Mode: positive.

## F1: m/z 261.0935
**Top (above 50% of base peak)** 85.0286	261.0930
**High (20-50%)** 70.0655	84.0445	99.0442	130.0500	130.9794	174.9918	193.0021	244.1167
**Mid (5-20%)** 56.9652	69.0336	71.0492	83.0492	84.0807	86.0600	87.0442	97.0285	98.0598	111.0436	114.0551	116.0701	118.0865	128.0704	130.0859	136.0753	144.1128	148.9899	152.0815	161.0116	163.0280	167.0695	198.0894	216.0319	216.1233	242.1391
By mass alone: 116.0701 C5H10NO2+, 87.0442 C4H7O2+, 85.0286 C4H5O2+. No formula scored well. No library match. RT 0.3 min.

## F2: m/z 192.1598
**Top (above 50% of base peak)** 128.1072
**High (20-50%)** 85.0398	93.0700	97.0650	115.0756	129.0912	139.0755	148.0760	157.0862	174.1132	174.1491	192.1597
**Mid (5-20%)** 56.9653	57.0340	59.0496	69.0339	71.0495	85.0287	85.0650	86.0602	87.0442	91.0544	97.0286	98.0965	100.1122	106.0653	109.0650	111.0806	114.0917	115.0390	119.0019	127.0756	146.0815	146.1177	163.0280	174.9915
Likely formula C9H21NO3 ([M+H]+, ion C9H22NO3+). RT 0.4 min.
Peak assignments: 192.1597 = C9H22NO3+ (precursor); 174.1491 = C9H20NO2+ (H2O lost); 146.1177 = C7H16NO2+ (C2H6O lost); 129.0912 = C7H13O2+ (C2H9NO lost); 128.1072 = C7H14NO+ (C2H8O2 lost); 115.0756 = C6H11O2+ (C3H11NO lost); 114.0917 = C6H12NO+ (C3H10O2 lost); 111.0806 = C7H11O+ (C2H11NO2 lost); 100.1122 = C6H14N+ (C3H8O3 lost); 98.0965 = C6H12N+ (C3H10O3 lost); 97.0650 = C6H9O+ (C3H13NO2 lost); 93.0700 = C7H9+ (C2H13NO3 lost); 91.0544 = C7H7+ (C2H15NO3 lost); 87.0442 = C4H7O2+ (C5H15NO lost); 86.0602 = C4H8NO+ (C5H14O2 lost); 85.0650 = C5H9O+ (C4H13NO2 lost); 85.0287 = C4H5O2+ (C5H17NO lost); 71.0495 = C4H7O+ (C5H15NO2 lost); 69.0339 = C4H5O+ (C5H17NO2 lost); 59.0496 = C3H7O+ (C6H15NO2 lost); 57.0340 = C3H5O+ (C6H17NO2 lost)
Possible structures for C9H21NO3 [M+H]+ (probability): Triisopropanolamine, CC(O)CN(CC(C)O)CC(C)O (7%); 5-amino-1-ethoxy-2-(methoxymethyl)pentan-2-ol, CCOCC(O)(CCCN)COC (4%); other (89%)

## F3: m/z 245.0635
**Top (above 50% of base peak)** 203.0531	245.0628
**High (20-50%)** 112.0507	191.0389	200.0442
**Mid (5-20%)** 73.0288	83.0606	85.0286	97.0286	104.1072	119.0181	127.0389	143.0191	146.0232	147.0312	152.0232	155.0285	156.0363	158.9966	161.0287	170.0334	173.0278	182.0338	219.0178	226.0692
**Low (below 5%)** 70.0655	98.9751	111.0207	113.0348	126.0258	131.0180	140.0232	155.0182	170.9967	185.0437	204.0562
Ion formula probably C8H14NaO7+. A better scan would help confirm this. RT 0.3 min.

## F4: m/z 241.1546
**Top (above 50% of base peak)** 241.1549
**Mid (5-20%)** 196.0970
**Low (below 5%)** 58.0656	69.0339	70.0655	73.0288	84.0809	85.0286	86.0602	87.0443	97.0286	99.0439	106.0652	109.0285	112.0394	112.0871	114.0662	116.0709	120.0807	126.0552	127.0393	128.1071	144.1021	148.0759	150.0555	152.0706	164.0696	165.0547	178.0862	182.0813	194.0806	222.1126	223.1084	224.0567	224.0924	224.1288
Ion formula probably C12H21N2O3+. RT 0.4 min.
Peak assignments: 241.1549 = C12H21N2O3+ (precursor); 224.1288 = C12H18NO3+ (NH3 lost); 196.0970 = C10H14NO3+ (C2H7N lost); 182.0813 = C9H12NO3+ (C3H9N lost); 178.0862 = C10H12NO2+ (C2H9NO lost); 152.0706 = C8H10NO2+ (C4H11NO lost); 148.0759 = C9H10NO+ (C3H11NO2 lost); 144.1021 = C7H14NO2+ (C5H7NO lost); 128.1071 = C7H14NO+ (C5H7NO2 lost); 127.0393 = C6H7O3+ (C6H14N2 lost); 126.0552 = C6H8NO2+ (C6H13NO lost); 120.0807 = C8H10N+ (C4H11NO3 lost); 116.0709 = C5H10NO2+ (C7H11NO lost); 112.0394 = C5H6NO2+ (C7H15NO lost); 109.0285 = C6H5O2+ (C6H16N2O lost); 106.0652 = C7H8N+ (C5H13NO3 lost); 99.0439 = C5H7O2+ (C7H14N2O lost); 97.0286 = C5H5O2+ (C7H16N2O lost); 87.0443 = C4H7O2+ (C8H14N2O lost); 86.0602 = C4H8NO+ (C8H13NO2 lost); 85.0286 = C4H5O2+ (C8H16N2O lost); 84.0809 = C5H10N+ (C7H11NO3 lost); 73.0288 = C3H5O2+ (C9H16N2O lost); 70.0655 = C4H8N+ (C8H13NO3 lost); 69.0339 = C4H5O+ (C8H16N2O2 lost); 58.0656 = C3H8N+ (C9H13NO3 lost)

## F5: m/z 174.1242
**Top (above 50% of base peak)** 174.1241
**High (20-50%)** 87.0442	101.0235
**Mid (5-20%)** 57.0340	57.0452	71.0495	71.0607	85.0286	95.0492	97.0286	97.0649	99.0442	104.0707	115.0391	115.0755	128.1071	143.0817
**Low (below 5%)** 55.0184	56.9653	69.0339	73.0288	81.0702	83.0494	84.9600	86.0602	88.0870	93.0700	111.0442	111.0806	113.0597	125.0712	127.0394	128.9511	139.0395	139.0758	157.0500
Likely formula C7H15N3O2 ([M+H]+, ion C7H16N3O2+). A better scan would help confirm this. RT 0.4 min.
Peak assignments: 174.1241 = C7H16N3O2+ (precursor); 143.0817 = C6H11N2O2+ (CH5N lost); 125.0712 = C6H9N2O+ (CH7NO lost); 115.0755 = C6H11O2+ (CH5N3 lost); 113.0597 = C6H9O2+ (CH7N3 lost); 104.0707 = C4H10NO2+ (C3H6N2 lost); 99.0442 = C5H7O2+ (C2H9N3 lost); 97.0649 = C6H9O+ (CH7N3O lost); 95.0492 = C6H7O+ (CH9N3O lost); 88.0870 = C3H10N3+ (C4H6O2 lost); 87.0442 = C4H7O2+ (C3H9N3 lost); 86.0602 = C4H8NO+ (C3H8N2O lost); 85.0286 = C4H5O2+ (C3H11N3 lost); 83.0494 = C5H7O+ (C2H9N3O lost); 81.0702 = C6H9+ (CH7N3O2 lost); 73.0288 = C3H5O2+ (C4H11N3 lost); 71.0607 = C3H7N2+ (C4H9NO2 lost); 71.0495 = C4H7O+ (C3H9N3O lost); 69.0339 = C4H5O+ (C3H11N3O lost); 57.0452 = C2H5N2+ (C5H11NO2 lost); 57.0340 = C3H5O+ (C4H11N3O lost); 55.0184 = C3H3O+ (C4H13N3O lost)
Possible structures for C7H15N3O2 [M+H]+ (probability): CN=C(NC)NCCCC(=O)O (in silico) (18%); other (82%)

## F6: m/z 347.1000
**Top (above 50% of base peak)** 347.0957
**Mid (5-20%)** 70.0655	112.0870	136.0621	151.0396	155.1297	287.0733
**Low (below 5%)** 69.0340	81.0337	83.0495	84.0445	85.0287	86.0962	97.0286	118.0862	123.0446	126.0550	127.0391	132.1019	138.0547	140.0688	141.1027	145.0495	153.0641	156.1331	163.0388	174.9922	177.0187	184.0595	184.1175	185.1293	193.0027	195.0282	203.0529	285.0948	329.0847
By mass alone: 141.1027 C7H13N2O+, 123.0446 C7H7O2+, 118.0862 C5H12NO2+, 86.0962 C5H12N+, 85.0287 C4H5O2+, 84.0445 C4H6NO+, 83.0495 C5H7O+, 70.0655 C4H8N+, 69.0340 C4H5O+. No formula scored well. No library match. RT 0.4 min.

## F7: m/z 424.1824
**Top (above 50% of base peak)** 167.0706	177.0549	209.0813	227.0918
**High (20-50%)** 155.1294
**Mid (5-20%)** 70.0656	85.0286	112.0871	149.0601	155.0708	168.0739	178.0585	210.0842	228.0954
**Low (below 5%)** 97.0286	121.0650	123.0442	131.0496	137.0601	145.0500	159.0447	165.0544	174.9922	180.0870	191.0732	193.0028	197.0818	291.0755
[M+NH4]+ of C17H26O11; a weak lead is COc1cc(C(O)C(CO)OC2OC(CO)C(O)C(O)C2O)cc(OC)c1O or something close to it. RT 0.4 min.
Peak assignments: 227.0918 = C11H15O5+ (C6H15NO6 lost); 209.0813 = C11H13O4+; 177.0549 = C10H9O3+; 167.0706 = C9H11O3+; 159.0447 = C10H7O2+; 155.0708 = C8H11O3+; 149.0601 = C9H9O2+; 137.0601 = C8H9O2+; 85.0286 = C4H5O2+
Possible structures for C17H26O11 [M+NH4]+ (probability): COc1cc(C(O)C(O)CO)cc(OC)c1OC1OC(CO)C(O)C(O)C1O (15%); COc1cc(C(O)C(CO)OC2OC(CO)C(O)C(O)C2O)cc(OC)c1O (13%); COc1cc(C(OC2OC(CO)C(O)C(O)C2O)C(O)CO)cc(OC)c1O (12%); COc1cc(C(O)C(O)COC2OC(CO)C(O)C(O)C2O)cc(OC)c1O (3%); other (57%)

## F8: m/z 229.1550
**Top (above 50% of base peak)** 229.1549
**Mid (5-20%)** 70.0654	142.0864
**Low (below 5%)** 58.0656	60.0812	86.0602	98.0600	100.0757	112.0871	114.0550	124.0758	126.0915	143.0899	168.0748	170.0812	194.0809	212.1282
[M]+ of C11H21N2O3, probably Tmap, CC(C(=O)N1CCCC1C(=O)[O-])[N+](C)(C)C. Class: Carboxylic acids and derivatives. RT 0.3 min.
Peak assignments: 229.1549 = C11H21N2O3+ (precursor); 170.0812 = C8H12NO3+ (C3H9N lost); 142.0864 = C7H12NO2+ (C4H9NO lost); 124.0758 = C7H10NO+ (C4H11NO2 lost); 114.0550 = C5H8NO2+ (C6H13NO lost); 100.0757 = C5H10NO+ (C6H11NO2 lost); 98.0600 = C5H8NO+ (C6H13NO2 lost); 70.0654 = C4H8N+ pyrrolinium (proline/pyrrolidine immonium); 60.0812 = C3H10N+ protonated trimethylamine; 58.0656 = C3H8N+ (C8H13NO3 lost)
Possible structures for C11H20N2O3 [M]+ (probability): Tmap, CC(C(=O)N1CCCC1C(=O)[O-])[N+](C)(C)C (70%); other (30%)

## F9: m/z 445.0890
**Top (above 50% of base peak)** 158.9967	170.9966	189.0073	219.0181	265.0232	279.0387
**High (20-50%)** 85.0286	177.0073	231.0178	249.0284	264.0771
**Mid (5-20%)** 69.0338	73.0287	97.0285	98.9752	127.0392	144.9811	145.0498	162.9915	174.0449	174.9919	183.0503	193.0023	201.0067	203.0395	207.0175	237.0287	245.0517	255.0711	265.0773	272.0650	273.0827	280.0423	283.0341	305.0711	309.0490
By mass alone: 85.0286 C4H5O2+, 73.0287 C3H5O2+, 69.0338 C4H5O+. No formula scored well. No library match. RT 0.3 min.

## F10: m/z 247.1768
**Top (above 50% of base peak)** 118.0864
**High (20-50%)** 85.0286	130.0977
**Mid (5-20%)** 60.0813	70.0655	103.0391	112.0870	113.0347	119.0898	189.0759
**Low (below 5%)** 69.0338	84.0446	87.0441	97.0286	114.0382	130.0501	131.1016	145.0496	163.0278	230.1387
By mass alone: 118.0864 C5H12NO2+, 70.0655 C4H8N+, 60.0813 C3H10N+. Candidate ion formulas, none certain: C10H23N4O3+ (81% of fragment height). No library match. RT 0.3 min.

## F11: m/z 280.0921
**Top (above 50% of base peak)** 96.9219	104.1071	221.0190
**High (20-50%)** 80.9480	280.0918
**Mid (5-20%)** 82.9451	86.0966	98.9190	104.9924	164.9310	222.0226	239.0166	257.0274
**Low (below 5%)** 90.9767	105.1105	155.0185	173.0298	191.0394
[M+Na]+ of C8H20NO6P, probably Glycero-3-phosphocholine, C[N+](C)(C)CCOP(=O)([O-])OCC(O)CO. Class: Glycerophospholipids. A better scan would help confirm this. RT 0.2 min.
Peak assignments: 280.0918 = C8H20NNaO6P+ (precursor); 221.0190 = C5H11NaO6P+ from *CCOP(=O)([O-])OCC(O)CO; 104.1071 = C5H14NO+ choline; 86.0966 = C5H12N+ (C3H8NaO6P lost)
Possible structures for C8H20NO6P [M+Na]+ (probability): Glycero-3-phosphocholine, C[N+](C)(C)CCOP(=O)([O-])OCC(O)CO (78%); other (22%)

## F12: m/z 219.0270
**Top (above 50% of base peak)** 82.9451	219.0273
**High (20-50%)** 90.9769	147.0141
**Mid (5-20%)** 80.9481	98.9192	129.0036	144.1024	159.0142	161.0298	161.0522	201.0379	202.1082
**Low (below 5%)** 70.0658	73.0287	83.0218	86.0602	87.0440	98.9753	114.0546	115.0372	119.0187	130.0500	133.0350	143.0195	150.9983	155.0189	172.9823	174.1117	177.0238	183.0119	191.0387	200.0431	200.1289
Ion formula probably C6H12KO6+. A better scan would help confirm this. RT 0.3 min.

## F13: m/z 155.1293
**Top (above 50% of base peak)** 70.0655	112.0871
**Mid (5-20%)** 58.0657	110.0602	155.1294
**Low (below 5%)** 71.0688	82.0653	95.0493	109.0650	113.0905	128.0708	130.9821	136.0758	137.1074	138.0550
Likely formula C7H14N4 ([M+H]+, ion C7H15N4+). RT 0.4 min.
Peak assignments: 155.1294 = C7H15N4+ (precursor); 112.0871 = C5H10N3+ (C2H5N lost); 70.0655 = C4H8N+ (C3H7N3 lost); 58.0657 = C3H8N+ (C4H7N3 lost)

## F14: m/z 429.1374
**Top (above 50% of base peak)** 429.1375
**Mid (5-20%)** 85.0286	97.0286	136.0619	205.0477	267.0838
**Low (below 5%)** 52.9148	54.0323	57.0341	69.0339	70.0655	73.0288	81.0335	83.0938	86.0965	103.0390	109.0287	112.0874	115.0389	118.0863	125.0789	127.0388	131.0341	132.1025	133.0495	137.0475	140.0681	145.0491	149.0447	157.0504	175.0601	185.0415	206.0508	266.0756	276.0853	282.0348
Neutral losses: C6H10O5 to 267.0838. By mass alone: 132.1025 C6H14NO2+, 115.0389 C5H7O3+, 103.0390 C4H7O3+, 86.0965 C5H12N+, 85.0286 C4H5O2+, 73.0288 C3H5O2+, 70.0655 C4H8N+, 69.0339 C4H5O+. No formula scored well. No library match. RT 0.4 min.

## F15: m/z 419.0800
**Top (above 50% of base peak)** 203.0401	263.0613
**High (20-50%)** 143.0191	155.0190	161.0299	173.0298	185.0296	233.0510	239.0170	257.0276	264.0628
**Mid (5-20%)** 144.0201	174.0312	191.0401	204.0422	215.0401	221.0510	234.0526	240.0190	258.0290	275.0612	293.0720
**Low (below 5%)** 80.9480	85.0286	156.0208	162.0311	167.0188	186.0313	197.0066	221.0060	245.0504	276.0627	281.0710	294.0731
Neutral losses: C6H10O5 to 257.0276, C6H12O6 to 239.0170. No formula scored well. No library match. RT 0.3 min.

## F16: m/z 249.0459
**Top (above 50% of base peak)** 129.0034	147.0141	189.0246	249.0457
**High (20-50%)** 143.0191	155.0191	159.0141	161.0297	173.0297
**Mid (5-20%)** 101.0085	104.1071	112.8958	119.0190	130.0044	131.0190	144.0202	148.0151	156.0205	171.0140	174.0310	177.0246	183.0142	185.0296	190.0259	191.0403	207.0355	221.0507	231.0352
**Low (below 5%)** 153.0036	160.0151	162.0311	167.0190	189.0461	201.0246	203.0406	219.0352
Neutral losses: C2H4O2 to 189.0246. Candidate ion formulas, none certain: C6H9N4O7+ (76% of fragment height). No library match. RT 0.2 min.

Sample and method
Organism: Homo sapiens
Mass spectrometer: Q Exactive
Material: oral cavity swab
Extract: ethanol-water (9:1)
Method: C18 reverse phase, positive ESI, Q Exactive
Time: day 2
Tags: SEED, untargeted metabolomics, fecal
